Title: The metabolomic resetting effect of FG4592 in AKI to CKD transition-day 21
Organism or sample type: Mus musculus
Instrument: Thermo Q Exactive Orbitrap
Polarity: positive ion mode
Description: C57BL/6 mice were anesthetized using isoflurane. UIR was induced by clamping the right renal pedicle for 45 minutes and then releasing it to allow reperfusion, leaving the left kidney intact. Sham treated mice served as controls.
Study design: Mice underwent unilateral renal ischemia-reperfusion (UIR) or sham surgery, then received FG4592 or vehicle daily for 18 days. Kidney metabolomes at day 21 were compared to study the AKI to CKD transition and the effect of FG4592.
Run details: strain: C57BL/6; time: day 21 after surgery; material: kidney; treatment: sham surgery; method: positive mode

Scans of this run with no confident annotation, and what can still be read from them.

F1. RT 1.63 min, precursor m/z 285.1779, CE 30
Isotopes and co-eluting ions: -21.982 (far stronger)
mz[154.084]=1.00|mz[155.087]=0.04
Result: Tentative composition C12H26N2NaO4+. (p = 0.81).
Annotated peaks: 154.084 C6H13NNaO2+

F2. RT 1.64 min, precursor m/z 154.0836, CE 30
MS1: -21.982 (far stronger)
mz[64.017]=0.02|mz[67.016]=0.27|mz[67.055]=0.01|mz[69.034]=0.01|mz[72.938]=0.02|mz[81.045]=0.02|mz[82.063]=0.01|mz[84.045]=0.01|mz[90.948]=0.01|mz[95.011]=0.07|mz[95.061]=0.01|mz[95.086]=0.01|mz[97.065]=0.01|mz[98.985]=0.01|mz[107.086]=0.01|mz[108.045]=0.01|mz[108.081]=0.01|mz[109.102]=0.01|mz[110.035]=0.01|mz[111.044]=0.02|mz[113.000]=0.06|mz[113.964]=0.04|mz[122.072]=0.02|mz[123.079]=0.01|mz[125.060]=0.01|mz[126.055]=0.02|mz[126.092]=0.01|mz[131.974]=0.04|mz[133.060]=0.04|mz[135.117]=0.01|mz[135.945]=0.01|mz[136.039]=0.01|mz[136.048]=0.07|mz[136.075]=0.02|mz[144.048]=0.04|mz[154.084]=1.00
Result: Tentative composition C6H13NNaO2+. (p = 0.86).
Possible structures for C6H13NO2 [M+Na]+ (probability): Isoleucine, CCC(C)C(N)C(=O)O: 7%; Aminocaproic acid, NCCCCCC(=O)O: 4%; other: 89%
Annotated peaks: 64.017 C2H3NNa+ (loss of C4H10O2); 67.016 C2H4NaO+ (loss of C4H9NO); 67.055 C5H7+ (loss of CH6NNaO2); 84.045 C4H6NO+ (loss of C2H7NaO); 95.011 C3H4NaO2+ (loss of C3H9N); 97.065 C6H9O+ (loss of H4NNaO); 154.084 C6H13NNaO2+ precursor

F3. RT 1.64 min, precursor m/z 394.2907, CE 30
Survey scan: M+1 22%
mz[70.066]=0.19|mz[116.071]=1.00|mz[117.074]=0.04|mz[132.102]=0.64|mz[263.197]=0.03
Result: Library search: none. Candidate ion formulas, none certain: C18H40N3O6+ 0.13. By mass alone: 132.102 C6H14NO2+, 116.071 C5H10NO2+, 70.066 C4H8N+.

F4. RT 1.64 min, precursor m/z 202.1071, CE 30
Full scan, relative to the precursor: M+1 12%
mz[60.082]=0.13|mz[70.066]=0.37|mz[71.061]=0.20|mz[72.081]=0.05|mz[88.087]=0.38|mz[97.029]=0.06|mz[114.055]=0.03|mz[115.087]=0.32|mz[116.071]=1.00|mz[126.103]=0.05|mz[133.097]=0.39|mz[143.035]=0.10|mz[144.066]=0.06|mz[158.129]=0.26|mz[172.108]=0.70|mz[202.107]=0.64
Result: Tentative composition C9H16NO4+.

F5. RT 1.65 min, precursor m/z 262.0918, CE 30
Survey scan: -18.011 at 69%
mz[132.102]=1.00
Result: Likely formula C10H15NO7 ([M+H]+, ion C10H16NO7+). A better scan would help confirm this. (p = 0.80).
Annotated peaks: 132.102 C6H14NO2+

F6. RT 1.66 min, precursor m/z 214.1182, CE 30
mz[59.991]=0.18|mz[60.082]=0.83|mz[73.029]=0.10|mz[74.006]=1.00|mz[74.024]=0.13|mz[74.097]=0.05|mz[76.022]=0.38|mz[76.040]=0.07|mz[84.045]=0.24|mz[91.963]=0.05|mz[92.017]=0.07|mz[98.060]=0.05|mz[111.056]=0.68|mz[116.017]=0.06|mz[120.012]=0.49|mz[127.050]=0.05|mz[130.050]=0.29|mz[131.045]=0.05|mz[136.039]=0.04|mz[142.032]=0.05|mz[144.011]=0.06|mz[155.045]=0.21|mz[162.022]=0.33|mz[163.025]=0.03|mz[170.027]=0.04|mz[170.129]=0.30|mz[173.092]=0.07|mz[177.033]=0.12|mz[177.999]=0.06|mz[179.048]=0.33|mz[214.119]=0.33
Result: Tentative composition C9H16N3O3+. The spectrum may be mixed.

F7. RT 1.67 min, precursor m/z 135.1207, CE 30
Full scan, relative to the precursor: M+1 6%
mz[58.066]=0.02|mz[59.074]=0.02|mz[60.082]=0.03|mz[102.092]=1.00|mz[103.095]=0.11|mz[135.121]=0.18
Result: Likely formula C6H16NO2 ([M]+, ion C6H16NO2+). The selected precursor is its M+1 isotope peak. (p = 0.70)

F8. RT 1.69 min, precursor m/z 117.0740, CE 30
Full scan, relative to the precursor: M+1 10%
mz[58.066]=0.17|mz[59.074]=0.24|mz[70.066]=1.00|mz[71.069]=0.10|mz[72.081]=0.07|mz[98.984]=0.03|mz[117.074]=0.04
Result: [M+H]+ of C5H9NO2, probably Proline, O=C(O)C1CCCN1. The selected precursor is its M+1 isotope peak. (p = 0.86)

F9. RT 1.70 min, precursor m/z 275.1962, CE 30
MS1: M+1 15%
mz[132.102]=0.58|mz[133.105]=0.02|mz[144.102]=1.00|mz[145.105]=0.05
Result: Tentative composition C13H27N2O4+. (p = 0.55).
Annotated peaks: 132.102 C6H14NO2+; 144.102 C7H14NO2+

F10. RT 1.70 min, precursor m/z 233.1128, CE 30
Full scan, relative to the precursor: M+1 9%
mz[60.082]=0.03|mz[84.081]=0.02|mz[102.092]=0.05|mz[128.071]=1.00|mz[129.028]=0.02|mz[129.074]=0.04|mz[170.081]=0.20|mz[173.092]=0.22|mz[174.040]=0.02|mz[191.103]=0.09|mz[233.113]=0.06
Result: [M+H]+ of C9H16N2O5; best candidate, uncertain: N-acetyl-LL-2,6-diaminopimelic acid, CC(=O)NC(CCCC(N)C(=O)O)C(=O)O. (p = 0.66).
Possible structures for C9H16N2O5 [M+H]+ (probability): N-acetyl-LL-2,6-diaminopimelic acid, CC(=O)NC(CCCC(N)C(=O)O)C(=O)O: 66%; other: 34%
Annotated peaks: 102.092 C5H12NO+; 128.071 C6H10NO2+; 170.081 C8H12NO3+ (loss of CH5NO2); 173.092 C7H13N2O3+ (loss of C2H4O2); 191.103 C7H15N2O4+ (loss of C2H2O); 233.113 C9H17N2O5+ precursor

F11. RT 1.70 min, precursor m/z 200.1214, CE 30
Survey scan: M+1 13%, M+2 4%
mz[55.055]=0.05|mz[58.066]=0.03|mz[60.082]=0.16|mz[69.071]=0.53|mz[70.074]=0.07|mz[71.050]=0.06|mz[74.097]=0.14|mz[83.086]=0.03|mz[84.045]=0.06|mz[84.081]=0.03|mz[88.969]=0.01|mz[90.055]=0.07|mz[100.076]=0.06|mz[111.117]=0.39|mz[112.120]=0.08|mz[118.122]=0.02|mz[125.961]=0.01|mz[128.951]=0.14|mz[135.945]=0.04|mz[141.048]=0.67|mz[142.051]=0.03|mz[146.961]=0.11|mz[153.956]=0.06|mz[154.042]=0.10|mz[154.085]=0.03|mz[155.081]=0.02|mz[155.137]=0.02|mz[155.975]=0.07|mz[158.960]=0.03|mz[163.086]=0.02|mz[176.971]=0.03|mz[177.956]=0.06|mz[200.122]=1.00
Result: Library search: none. Candidate ion formulas, none certain: C9H18N3S+ 0.36. Precursor loses C3H9N to 141.048. By mass alone: 111.117 C8H15+, 74.097 C4H12N+, 69.071 C5H9+, 58.066 C3H8N+, 55.055 C4H7+.

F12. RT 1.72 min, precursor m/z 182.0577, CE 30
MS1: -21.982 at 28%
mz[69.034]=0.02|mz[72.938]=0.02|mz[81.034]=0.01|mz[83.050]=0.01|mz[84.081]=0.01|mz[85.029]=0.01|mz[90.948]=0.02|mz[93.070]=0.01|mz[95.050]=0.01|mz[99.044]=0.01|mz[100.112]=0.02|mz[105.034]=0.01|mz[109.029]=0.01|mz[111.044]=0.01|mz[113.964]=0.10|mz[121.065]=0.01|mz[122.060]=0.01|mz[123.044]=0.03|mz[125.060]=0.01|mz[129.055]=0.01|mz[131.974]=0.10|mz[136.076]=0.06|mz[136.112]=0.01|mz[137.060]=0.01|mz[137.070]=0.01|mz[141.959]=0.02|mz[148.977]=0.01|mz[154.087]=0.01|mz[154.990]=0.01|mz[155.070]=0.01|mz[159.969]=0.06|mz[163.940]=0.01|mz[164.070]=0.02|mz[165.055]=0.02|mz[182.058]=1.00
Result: Tentative composition C7H13KNO2+. This ion alone may not settle the call.

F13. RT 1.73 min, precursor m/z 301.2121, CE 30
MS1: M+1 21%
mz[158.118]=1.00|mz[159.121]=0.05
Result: Tentative composition C15H29N2O4+. (p = 0.51).
Annotated peaks: 158.118 C8H16NO2+

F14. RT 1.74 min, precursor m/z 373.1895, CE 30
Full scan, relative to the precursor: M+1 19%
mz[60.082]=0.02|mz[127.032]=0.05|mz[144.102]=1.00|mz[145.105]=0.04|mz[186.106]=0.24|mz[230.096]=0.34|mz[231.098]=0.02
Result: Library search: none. Candidate ion formulas, none certain: C16H29N4O4S+ 0.16. By mass alone: 144.102 C7H14NO2+.

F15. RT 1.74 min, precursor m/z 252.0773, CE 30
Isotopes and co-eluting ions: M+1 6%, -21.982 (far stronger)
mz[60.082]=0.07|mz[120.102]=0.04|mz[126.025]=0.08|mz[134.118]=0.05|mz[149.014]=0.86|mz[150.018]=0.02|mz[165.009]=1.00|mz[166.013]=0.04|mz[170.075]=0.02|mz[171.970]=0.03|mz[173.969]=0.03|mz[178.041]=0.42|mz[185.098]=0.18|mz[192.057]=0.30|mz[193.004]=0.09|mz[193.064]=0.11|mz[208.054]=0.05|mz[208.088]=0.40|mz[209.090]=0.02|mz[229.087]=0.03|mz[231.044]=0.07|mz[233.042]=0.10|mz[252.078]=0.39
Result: [M+Na]+ of C9H15N3O2S; best candidate, uncertain: Ergothioneine, C[N+](C)(C)C(Cc1cnc([S-])[nH]1)C(=O)O. Likely class: Carboxylic acids and derivatives. (p = 0.50).
Possible structures for C9H15N3O2S [M+Na]+ (probability): Ergothioneine, C[N+](C)(C)C(Cc1cnc([S-])[nH]1)C(=O)O: 50%; other: 50%
Annotated peaks: 60.082 C3H10N+; 149.014 C5H6N2NaS+; 165.009 C5H6N2NaOS+ (loss of C4H9NO); 178.041 C6H9N3NaS+ (loss of C3H6O2); 192.057 C7H11N3NaS+ (loss of C2H4O2); 193.004 C6H6N2NaO2S+ (loss of C3H9N); 208.088 C8H15N3NaS+ (loss of CO2); 252.078 C9H15N3NaO2S+ precursor

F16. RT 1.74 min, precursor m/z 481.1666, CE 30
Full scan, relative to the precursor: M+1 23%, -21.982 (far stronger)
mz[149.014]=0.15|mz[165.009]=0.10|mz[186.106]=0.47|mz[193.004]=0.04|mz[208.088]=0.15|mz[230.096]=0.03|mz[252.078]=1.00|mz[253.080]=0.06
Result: [2M+Na]+ of C9H15N3O2S; best candidate, uncertain: Ergothioneine, C[N+](C)(C)C(Cc1cnc([S-])[nH]1)C(=O)O. This ion alone may not settle the call. (p = 0.63).
Annotated peaks: 149.014 C5H6N2NaS+; 165.009 C5H6N2NaOS+; 186.106 C8H16N3S+
